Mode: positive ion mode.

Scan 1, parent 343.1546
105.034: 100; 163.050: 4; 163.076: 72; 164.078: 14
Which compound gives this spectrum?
Tentatively Di(propylene glycol) dibenzoate, CC(COCC(C)OC(=O)c1ccccc1)OC(=O)c1ccccc1 (C20H22O5, [M+H]+). Class: Benzene and substituted derivatives. Confidence 0.60. RT = 461 s.
Chance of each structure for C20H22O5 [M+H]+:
- Di(propylene glycol) dibenzoate, CC(COCC(C)OC(=O)c1ccccc1)OC(=O)c1ccccc1 (60%)
- 2-(2-benzoyloxypropoxy)propyl benzoate, CC(COC(=O)c1ccccc1)OCC(C)OC(=O)c1ccccc1 (11%)
- 3-(3-benzoyloxypropoxy)propyl benzoate, O=C(OCCCOCCCOC(=O)c1ccccc1)c1ccccc1 (10%)
- 2-(1-benzoyloxypropan-2-yloxy)propyl benzoate, CC(COC(=O)c1ccccc1)OC(C)COC(=O)c1ccccc1 (9%)
- something else (10%)

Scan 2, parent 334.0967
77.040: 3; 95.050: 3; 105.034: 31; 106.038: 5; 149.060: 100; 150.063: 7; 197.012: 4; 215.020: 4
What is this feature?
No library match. Formula: undetermined. RT = 480 s

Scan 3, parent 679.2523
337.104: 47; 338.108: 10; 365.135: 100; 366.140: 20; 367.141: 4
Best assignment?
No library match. Ranked ion formulas (unconfirmed): C40H39O10+ 0.16. RT = 489 s

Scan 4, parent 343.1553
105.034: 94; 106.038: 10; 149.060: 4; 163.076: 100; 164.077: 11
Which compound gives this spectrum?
Tentatively Di(propylene glycol) dibenzoate, CC(COCC(C)OC(=O)c1ccccc1)OC(=O)c1ccccc1 (C20H22O5, [M+H]+). Class: Benzene and substituted derivatives. Confidence 0.61. RT = 494 s.
Chance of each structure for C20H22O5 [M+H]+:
- Di(propylene glycol) dibenzoate, CC(COCC(C)OC(=O)c1ccccc1)OC(=O)c1ccccc1 (61%)
- 2-(2-benzoyloxypropoxy)propyl benzoate, CC(COC(=O)c1ccccc1)OCC(C)OC(=O)c1ccccc1 (11%)
- 3-(3-benzoyloxypropoxy)propyl benzoate, O=C(OCCCOCCCOC(=O)c1ccccc1)c1ccccc1 (10%)
- 2-(1-benzoyloxypropan-2-yloxy)propyl benzoate, CC(COC(=O)c1ccccc1)OC(C)COC(=O)c1ccccc1 (9%)
- something else (9%)

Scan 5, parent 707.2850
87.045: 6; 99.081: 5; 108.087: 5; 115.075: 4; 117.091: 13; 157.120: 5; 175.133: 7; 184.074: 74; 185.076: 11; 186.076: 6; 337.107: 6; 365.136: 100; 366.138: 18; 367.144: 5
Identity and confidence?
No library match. Formula: undetermined. Fragments with one fitting formula: 87.045 C4H7O2+. RT = 548 s

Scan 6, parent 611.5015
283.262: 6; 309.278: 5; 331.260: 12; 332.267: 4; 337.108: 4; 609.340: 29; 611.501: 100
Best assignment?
Ion formula probably C38H68NaO4+. This ion alone may not settle the call. RT = 552 s

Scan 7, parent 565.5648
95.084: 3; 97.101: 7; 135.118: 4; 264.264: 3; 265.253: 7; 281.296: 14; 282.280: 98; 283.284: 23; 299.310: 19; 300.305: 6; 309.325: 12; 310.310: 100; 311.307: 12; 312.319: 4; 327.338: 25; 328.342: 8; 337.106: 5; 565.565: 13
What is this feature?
Likely N-[2-(hexadecanoylamino)ethyl]octadecanamide, CCCCCCCCCCCCCCCCCC(=O)NCCNC(=O)CCCCCCCCCCCCCCC or a close isomer (C36H72N2O2, [M+H]+). Class: Fatty Acyls. Confidence 0.73. RT = 559 s.
Chance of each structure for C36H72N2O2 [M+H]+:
- N-[2-(hexadecanoylamino)ethyl]octadecanamide, CCCCCCCCCCCCCCCCCC(=O)NCCNC(=O)CCCCCCCCCCCCCCC (73%)
- something else (27%)

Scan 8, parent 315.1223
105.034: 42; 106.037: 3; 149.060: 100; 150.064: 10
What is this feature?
Likely Diethylene glycol dibenzoate, O=C(OCCOCCOC(=O)c1ccccc1)c1ccccc1 or a close isomer (C18H18O5, [M+H]+). Confidence 0.89. RT = 562 s.
Chance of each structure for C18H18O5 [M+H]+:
- Diethylene glycol dibenzoate, O=C(OCCOCCOC(=O)c1ccccc1)c1ccccc1 (42%)
- something else (58%)

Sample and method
Species: Homo sapiens
MS platform: maXis
Preparation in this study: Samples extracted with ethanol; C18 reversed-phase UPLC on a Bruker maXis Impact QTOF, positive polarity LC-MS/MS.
Material: feces
Method: C18 RP-UPLC maXis Impact positive mode
Clinical group: healthy late preterm infant
Keywords: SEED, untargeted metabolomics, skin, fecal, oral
